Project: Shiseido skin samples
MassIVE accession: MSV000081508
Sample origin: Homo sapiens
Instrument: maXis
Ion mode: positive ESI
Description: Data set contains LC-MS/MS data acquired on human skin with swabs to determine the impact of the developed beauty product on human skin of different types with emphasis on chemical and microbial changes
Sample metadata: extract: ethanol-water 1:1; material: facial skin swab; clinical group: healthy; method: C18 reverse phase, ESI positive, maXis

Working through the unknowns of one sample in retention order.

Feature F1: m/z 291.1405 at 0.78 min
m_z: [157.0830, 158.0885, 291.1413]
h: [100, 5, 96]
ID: C11H24NaO7+; most likely C11H24O7 as [M+Na]+. No structure assigned. This ion alone may not settle the call.

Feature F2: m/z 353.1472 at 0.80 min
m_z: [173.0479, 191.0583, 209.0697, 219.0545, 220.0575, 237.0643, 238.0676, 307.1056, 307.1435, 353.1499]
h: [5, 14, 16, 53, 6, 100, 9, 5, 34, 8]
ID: Precursor loses CH2O2 to 307.1435. Best ion formula, uncertain: C20H21N2O4+.

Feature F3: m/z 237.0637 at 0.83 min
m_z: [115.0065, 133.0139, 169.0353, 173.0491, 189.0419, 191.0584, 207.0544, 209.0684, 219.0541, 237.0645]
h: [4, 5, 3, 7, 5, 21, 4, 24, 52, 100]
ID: Precursor loses H2O to 219.0541, CO to 209.0684, CH2O2 to 191.0584. C14H9N2O2+; most likely C14H8N2O2 as [M+H]+. No structure assigned. This scan alone may not settle the call.
Structure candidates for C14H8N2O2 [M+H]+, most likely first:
O=c1[nH]c2cc3c4c(cccc4c2[nH]c1=O)C=C3: 22%
O=c1ccc2nc(O)cc3c4ccccc4n1c23: 9%
O=c1cccc(C#CC#Cc2cccc(=O)[nH]2)[nH]1: 7%
not listed: 62%

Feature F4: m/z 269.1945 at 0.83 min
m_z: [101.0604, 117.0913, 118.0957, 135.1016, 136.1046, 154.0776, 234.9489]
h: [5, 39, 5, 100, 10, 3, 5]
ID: Best ion formula, uncertain: C12H29O6+. This scan alone may not settle the call.

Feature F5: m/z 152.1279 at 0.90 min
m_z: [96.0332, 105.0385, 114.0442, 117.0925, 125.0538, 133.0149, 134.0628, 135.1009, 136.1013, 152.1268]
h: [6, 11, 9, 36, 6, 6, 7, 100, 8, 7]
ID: Precursor loses NH3 to 135.1009. C6H18NO3+; most likely C6H14O3 as [M+NH4]+. No structure assigned. This scan alone may not settle the call.
Structure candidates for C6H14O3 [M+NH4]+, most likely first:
1,1'-oxydi-2-propanol, CC(O)COCC(C)O: 12%
2-(2-Ethoxyethoxy)ethanol, CCOCCOCCO: 9%
not listed: 79%

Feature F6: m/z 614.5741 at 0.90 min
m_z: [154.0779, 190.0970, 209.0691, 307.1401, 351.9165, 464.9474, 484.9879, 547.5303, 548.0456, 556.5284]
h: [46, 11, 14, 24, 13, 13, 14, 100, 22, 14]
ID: Tentative formulas, best first: C37H76NO5+ 0.38. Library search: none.

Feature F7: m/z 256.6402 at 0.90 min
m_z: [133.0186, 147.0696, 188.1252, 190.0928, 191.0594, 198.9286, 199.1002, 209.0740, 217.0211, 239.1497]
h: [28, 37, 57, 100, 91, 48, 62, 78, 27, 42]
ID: No formula scored well. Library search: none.

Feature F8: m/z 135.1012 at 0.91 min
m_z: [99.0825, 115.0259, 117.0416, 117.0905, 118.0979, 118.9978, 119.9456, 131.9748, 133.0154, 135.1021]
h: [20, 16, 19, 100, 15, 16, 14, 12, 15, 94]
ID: Precursor loses H2O to 117.0905. C6H15O3+; most likely C6H14O3 as [M+H]+. No structure assigned. This scan alone may not settle the call.
Structure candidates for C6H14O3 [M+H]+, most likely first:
Trimethylolpropane, CCC(CO)(CO)CO: 20%
1,1'-oxydi-2-propanol, CC(O)COCC(C)O: 5%
3-methylpentane-1,2,4-triol, CC(O)C(C)C(O)CO: 3%
not listed: 72%
